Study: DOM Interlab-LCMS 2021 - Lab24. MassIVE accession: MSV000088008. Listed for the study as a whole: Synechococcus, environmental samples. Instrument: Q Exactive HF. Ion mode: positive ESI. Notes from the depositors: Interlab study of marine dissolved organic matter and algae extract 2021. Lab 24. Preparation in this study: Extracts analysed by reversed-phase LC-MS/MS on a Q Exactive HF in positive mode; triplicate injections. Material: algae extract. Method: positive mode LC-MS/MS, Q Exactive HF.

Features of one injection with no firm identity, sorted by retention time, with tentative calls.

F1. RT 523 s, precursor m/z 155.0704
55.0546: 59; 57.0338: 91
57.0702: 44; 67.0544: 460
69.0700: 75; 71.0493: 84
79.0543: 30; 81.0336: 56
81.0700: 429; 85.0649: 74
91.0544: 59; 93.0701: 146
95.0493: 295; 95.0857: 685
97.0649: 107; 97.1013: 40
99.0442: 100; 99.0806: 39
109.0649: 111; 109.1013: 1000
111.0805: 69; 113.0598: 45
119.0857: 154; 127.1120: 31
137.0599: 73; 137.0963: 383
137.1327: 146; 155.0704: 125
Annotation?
Ion C8H11O3+, likely [M+H]+ of C8H10O3; structure open.
Peak formulas, by exact mass: 155.0704 C8H11O3+ (precursor); 137.0599 C8H9O2+ (loss of H2O); 113.0598 C6H9O2+ (loss of C2H2O); 111.0805 C7H11O+ (loss of CO2); 109.0649 C7H9O+ (loss of CH2O2); 99.0442 C5H7O2+ (loss of C3H4O); 97.0649 C6H9O+ (loss of C2H2O2); 95.0493 C6H7O+ (loss of C2H4O2); 93.0701 C7H9+ (loss of CH2O3); 91.0544 C7H7+ (loss of CH2O2 + H2O); 85.0649 C5H9O+ (loss of C3H2O2); 81.0700 C6H9+ (loss of C2H2O3); 81.0336 C5H5O+ (loss of C3H6O2); 71.0493 C4H7O+ (loss of C4H4O2); 69.0700 C5H9+ (loss of C3H2O3); 67.0544 C5H7+ (loss of C3H4O3); 57.0702 C4H9+ (loss of C4H2O3); 57.0338 C3H5O+ (loss of C5H6O2); 55.0546 C4H7+

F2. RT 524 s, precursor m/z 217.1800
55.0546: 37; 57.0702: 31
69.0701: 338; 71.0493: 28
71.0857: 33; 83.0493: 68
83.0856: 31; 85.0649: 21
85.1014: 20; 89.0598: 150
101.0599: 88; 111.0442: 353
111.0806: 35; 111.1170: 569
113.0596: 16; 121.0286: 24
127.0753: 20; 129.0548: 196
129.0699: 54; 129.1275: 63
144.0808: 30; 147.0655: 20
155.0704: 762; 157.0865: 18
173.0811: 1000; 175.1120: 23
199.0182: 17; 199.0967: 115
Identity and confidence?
Ion C12H25O3+, likely [M+H]+ of C12H24O3; structure open.

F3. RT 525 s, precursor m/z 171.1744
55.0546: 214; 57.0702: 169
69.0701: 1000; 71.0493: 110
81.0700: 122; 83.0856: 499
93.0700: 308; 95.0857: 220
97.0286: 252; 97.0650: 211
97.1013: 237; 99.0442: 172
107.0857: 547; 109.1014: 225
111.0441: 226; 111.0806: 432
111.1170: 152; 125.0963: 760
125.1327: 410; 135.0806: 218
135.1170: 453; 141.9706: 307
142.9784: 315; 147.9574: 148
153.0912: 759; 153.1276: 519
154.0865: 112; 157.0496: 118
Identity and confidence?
Ion C11H23O+, likely [M+H]+ of C11H22O; structure open.

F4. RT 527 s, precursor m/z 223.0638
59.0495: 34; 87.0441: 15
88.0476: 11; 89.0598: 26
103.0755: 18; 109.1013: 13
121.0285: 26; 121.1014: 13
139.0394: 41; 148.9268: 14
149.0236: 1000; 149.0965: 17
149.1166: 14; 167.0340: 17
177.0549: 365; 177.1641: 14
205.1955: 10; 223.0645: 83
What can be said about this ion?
Likely calcium adduct ion: CaC10H15O3+.

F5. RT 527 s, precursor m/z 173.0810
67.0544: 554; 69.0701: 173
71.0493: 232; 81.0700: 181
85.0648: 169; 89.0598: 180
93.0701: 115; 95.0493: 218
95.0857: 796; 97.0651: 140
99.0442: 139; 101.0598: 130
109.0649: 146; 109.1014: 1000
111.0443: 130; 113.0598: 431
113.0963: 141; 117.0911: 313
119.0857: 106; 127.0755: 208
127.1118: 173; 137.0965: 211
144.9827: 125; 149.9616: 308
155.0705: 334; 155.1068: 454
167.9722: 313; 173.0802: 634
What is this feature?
Composition C8H13O4+; not identified further.
Peak formulas, by exact mass: 173.0802 C8H13O4+ (precursor); 155.0705 C8H11O3+ (loss of H2O); 127.0755 C7H11O2+ (loss of CH2O2); 117.0911 C6H13O2+ (loss of C2O2); 113.0598 C6H9O2+ (loss of C2H4O2); 111.0443 C6H7O2+ (loss of C2H6O2); 109.0649 C7H9O+ (loss of CH2O2 + H2O); 101.0598 C5H9O2+ (loss of C3H4O2); 99.0442 C5H7O2+ (loss of C3H6O2); 97.0651 C6H9O+ (loss of C2H4O3); 95.0857 C7H11+ (loss of CH2O4); 95.0493 C6H7O+ (loss of C2H6O3); 93.0701 C7H9+ (loss of CH4O4); 89.0598 C4H9O2+ (loss of C4H4O2); 85.0648 C5H9O+ (loss of C3H4O3); 81.0700 C6H9+ (loss of C2H4O4); 71.0493 C4H7O+; 69.0701 C5H9+; 67.0544 C5H7+

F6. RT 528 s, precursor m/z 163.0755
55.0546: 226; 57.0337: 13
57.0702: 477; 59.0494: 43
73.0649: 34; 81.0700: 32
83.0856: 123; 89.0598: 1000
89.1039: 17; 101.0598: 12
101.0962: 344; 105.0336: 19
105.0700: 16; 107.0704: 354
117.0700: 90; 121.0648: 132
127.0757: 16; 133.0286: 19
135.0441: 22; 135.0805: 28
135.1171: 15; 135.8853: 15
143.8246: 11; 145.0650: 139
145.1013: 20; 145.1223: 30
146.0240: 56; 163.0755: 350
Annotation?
Composition C10H11O2+; not identified further.

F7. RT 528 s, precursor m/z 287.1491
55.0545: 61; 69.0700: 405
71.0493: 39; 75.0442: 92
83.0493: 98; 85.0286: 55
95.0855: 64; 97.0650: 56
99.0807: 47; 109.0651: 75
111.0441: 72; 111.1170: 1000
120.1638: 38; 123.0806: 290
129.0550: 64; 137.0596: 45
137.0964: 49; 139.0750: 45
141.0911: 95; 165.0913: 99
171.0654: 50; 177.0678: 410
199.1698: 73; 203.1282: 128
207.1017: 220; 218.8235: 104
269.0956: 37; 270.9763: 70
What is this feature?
Ion formula probably C14H23O6+.
Peak formulas, by exact mass: 207.1017 C12H15O3+ (loss of C2H8O3); 203.1282 C10H19O4+ (loss of C4H4O2); 199.1698 C12H23O2+ (loss of C2O4); 171.0654 C8H11O4+; 165.0913 C10H13O2+; 141.0911 C8H13O2+; 139.0750 C8H11O2+; 137.0964 C9H13O+; 137.0596 C8H9O2+; 129.0550 C6H9O3+; 123.0806 C8H11O+; 111.1170 C8H15+; 111.0441 C6H7O2+; 109.0651 C7H9O+; 99.0807 C6H11O+; 97.0650 C6H9O+; 95.0855 C7H11+; 85.0286 C4H5O2+; 83.0493 C5H7O+; 75.0442 C3H7O2+; 69.0700 C5H9+; 55.0545 C4H7+

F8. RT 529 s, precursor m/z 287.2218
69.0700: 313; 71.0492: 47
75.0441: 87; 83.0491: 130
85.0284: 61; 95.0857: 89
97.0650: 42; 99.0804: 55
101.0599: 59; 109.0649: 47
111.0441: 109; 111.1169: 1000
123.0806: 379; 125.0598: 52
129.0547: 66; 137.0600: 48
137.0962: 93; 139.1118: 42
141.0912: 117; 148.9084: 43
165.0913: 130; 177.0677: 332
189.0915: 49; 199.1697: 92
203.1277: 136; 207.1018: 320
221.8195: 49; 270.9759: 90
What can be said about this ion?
[M+H]+ of C16H30O4, probably 2,2,4-Trimethyl-1,3-pentadienol diisobutyrate, CC(C)C(=O)OCC(C)(C)C(OC(=O)C(C)C)C(C)C.
Peak formulas, by exact mass: 203.1277 C10H19O4+ (loss of C6H12); 199.1697 C12H23O2+ (loss of C4H8O2); 141.0912 C8H13O2+; 139.1118 C9H15O+; 137.0962 C9H13O+; 137.0600 C8H9O2+; 129.0547 C6H9O3+; 125.0598 C7H9O2+; 123.0806 C8H11O+; 111.1169 C8H15+; 111.0441 C6H7O2+; 109.0649 C7H9O+; 101.0599 C5H9O2+ from *COC(=O)C(C)C; 99.0804 C6H11O+; 97.0650 C6H9O+; 95.0857 C7H11+; 85.0284 C4H5O2+; 83.0491 C5H7O+; 75.0441 C3H7O2+; 71.0492 C4H7O+ from *C(=O)C(C)C; 69.0700 C5H9+
Possible structures for C16H30O4 [M+H]+ (probability): 2,2,4-Trimethyl-1,3-pentadienol diisobutyrate, CC(C)C(=O)OCC(C)(C)C(OC(=O)C(C)C)C(C)C (0.77); something else (0.23)

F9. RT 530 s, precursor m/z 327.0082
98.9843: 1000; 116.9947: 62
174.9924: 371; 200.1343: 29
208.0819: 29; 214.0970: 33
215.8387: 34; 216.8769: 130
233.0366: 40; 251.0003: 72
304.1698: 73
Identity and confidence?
Ion formula probably C9H19Cl3O4P+. Likely class: Organic phosphoric acids and derivatives.
Possible structures for C9H18Cl3O4P [M+H]+ (probability): Tris(1-chloro-2-propyl)phosphate, CC(CCl)OP(=O)(OC(C)CCl)OC(C)CCl (0.30); Tris(2-chloropropyl) phosphate, CC(Cl)COP(=O)(OCC(C)Cl)OCC(C)Cl (0.04); something else (0.66)

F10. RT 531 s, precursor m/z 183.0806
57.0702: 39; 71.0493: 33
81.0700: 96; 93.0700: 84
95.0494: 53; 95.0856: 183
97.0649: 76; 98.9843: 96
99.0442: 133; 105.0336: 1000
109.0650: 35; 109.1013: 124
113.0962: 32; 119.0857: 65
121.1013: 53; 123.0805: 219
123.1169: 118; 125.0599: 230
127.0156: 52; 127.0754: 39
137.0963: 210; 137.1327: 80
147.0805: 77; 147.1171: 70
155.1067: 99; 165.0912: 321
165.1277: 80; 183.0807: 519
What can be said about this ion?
Tentatively Benzophenone, O=C(c1ccccc1)c1ccccc1 or a related isomer (C13H10O, [M+H]+).

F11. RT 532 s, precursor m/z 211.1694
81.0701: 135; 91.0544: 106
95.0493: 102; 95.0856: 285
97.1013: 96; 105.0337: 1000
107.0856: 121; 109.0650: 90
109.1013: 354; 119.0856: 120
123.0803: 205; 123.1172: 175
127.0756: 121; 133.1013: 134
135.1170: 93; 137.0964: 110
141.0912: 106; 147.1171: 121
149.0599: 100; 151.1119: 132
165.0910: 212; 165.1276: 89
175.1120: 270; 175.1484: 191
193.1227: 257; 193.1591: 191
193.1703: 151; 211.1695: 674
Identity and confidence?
Ion C13H23O2+, likely [M+H]+ of C13H22O2; structure open.
Peak formulas, by exact mass: 211.1695 C13H23O2+ (precursor); 193.1591 C13H21O+ (loss of H2O); 175.1484 C13H19+ (loss of 2 H2O); 165.1276 C11H17O+ (loss of C2H6O); 151.1119 C10H15O+ (loss of C3H8O); 147.1171 C11H15+ (loss of C2H8O2); 141.0912 C8H13O2+ (loss of C5H10); 137.0964 C9H13O+ (loss of C4H10O); 135.1170 C10H15+ (loss of C3H8O2); 133.1013 C10H13+ (loss of C3H10O2); 127.0756 C7H11O2+ (loss of C6H12); 123.1172 C9H15+ (loss of C4H8O2); 123.0803 C8H11O+ (loss of C5H12O); 109.1013 C8H13+; 109.0650 C7H9O+; 107.0856 C8H11+; 97.1013 C7H13+; 95.0856 C7H11+; 95.0493 C6H7O+; 91.0544 C7H7+; 81.0701 C6H9+

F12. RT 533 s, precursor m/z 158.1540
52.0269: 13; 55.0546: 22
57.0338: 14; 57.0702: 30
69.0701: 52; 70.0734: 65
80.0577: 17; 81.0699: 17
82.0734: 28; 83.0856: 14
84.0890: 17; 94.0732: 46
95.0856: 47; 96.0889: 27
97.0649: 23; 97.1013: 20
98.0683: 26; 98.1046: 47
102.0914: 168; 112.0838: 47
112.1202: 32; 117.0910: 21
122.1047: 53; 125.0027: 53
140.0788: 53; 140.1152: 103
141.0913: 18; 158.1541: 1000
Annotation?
Ion C9H20NO+, likely [M+H]+ of C9H19NO; structure open.

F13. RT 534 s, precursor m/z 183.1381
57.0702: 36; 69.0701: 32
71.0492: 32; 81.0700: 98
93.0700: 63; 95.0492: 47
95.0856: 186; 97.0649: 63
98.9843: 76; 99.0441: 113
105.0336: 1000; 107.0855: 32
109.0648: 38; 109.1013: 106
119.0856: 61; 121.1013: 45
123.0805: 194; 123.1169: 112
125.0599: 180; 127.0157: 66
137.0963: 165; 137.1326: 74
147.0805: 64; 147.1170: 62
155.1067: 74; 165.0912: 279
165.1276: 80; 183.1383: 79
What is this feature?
Ion C11H19O2+, likely [M+H]+ of C11H18O2; structure open.

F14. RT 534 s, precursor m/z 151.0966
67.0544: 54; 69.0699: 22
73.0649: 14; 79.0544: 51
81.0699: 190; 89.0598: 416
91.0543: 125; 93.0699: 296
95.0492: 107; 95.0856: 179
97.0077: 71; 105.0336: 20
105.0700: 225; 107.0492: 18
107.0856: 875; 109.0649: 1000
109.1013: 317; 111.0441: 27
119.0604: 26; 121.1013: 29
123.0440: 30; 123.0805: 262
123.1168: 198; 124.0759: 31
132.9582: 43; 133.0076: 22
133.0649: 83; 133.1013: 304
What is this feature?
Ion C6H15O4+, likely [M+H]+ of C6H14O4; structure open. Much of the strong signal is not assigned to this ion.

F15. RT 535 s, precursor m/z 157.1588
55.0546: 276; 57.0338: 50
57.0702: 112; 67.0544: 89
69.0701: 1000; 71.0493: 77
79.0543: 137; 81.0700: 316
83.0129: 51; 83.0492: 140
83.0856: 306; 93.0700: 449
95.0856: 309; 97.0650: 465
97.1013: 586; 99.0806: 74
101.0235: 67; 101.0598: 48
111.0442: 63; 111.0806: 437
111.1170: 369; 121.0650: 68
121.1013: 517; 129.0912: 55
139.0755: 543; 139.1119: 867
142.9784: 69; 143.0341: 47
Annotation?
Ion C10H21O+, likely [M+H]+ of C10H20O; structure open.

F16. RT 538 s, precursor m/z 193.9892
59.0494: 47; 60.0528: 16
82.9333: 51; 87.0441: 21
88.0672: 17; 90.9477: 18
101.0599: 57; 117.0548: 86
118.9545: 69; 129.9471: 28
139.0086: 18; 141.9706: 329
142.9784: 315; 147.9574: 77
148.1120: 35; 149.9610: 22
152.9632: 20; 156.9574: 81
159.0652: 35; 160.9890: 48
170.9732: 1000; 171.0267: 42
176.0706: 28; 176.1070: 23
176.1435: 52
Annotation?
Reads as inorganic or metal-containing ion.

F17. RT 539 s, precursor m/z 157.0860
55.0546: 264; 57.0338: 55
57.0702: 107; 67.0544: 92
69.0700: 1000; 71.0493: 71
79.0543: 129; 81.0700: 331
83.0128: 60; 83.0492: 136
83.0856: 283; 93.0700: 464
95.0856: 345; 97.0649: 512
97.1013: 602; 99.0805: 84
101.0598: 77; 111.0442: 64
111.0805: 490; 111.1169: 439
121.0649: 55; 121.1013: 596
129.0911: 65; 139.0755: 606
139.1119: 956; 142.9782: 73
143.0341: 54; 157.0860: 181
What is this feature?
Ion C8H13O3+, likely [M+H]+ of C8H12O3; structure open.
Peak formulas, by exact mass: 157.0860 C8H13O3+ (precursor); 139.0755 C8H11O2+ (loss of H2O); 129.0911 C7H13O2+ (loss of CO); 121.0649 C8H9O+ (loss of 2 H2O); 111.0805 C7H11O+ (loss of CH2O2); 111.0442 C6H7O2+ (loss of C2H6O); 101.0598 C5H9O2+ (loss of C3H4O); 99.0805 C6H11O+ (loss of C2H2O2); 97.0649 C6H9O+ (loss of C2H4O2); 95.0856 C7H11+ (loss of CH2O3); 93.0700 C7H9+ (loss of CH2O2 + H2O); 83.0856 C6H11+ (loss of C2H2O3); 83.0492 C5H7O+ (loss of C3H6O2); 83.0128 C4H3O2+ (loss of C4H10O); 81.0700 C6H9+ (loss of C2H4O3); 79.0543 C6H7+ (loss of C2H6O3); 71.0493 C4H7O+ (loss of C4H6O2); 69.0700 C5H9+ (loss of C3H4O3); 67.0544 C5H7+ (loss of C3H6O3); 57.0702 C4H9+; 57.0338 C3H5O+; 55.0546 C4H7+

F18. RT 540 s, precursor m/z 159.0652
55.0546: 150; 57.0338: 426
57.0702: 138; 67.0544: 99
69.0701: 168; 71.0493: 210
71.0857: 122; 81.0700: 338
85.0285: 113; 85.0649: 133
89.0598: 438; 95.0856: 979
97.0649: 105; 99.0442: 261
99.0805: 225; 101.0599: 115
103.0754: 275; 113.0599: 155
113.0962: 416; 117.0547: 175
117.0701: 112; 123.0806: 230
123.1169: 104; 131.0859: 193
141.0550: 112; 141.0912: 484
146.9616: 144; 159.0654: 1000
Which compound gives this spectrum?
Composition C7H11O4+; not identified further. May be an in-source fragment.
Peak formulas, by exact mass: 159.0654 C7H11O4+ (precursor); 141.0550 C7H9O3+ (loss of H2O); 117.0547 C5H9O3+ (loss of C2H2O); 113.0599 C6H9O2+ (loss of CH2O2); 103.0754 C5H11O2+ (loss of C2O2); 101.0599 C5H9O2+ (loss of C2H2O2); 99.0442 C5H7O2+ (loss of C2H4O2); 97.0649 C6H9O+ (loss of CH2O3); 89.0598 C4H9O2+ (loss of C3H2O2); 85.0649 C5H9O+ (loss of C2H2O3); 85.0285 C4H5O2+ (loss of C3H6O2); 81.0700 C6H9+ (loss of CH2O4); 71.0857 C5H11+ (loss of C2O4); 71.0493 C4H7O+ (loss of C3H4O3); 69.0701 C5H9+ (loss of C2H2O4); 67.0544 C5H7+ (loss of C2H4O4); 57.0702 C4H9+; 57.0338 C3H5O+; 55.0546 C4H7+

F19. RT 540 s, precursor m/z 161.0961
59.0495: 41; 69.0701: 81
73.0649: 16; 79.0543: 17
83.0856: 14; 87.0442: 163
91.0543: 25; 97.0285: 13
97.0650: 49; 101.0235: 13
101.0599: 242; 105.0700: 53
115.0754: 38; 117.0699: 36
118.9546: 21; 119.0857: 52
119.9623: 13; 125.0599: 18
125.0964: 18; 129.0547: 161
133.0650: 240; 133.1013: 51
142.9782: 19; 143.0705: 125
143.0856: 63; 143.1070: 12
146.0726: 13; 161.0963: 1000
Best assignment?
Composition C11H13O+; not identified further.
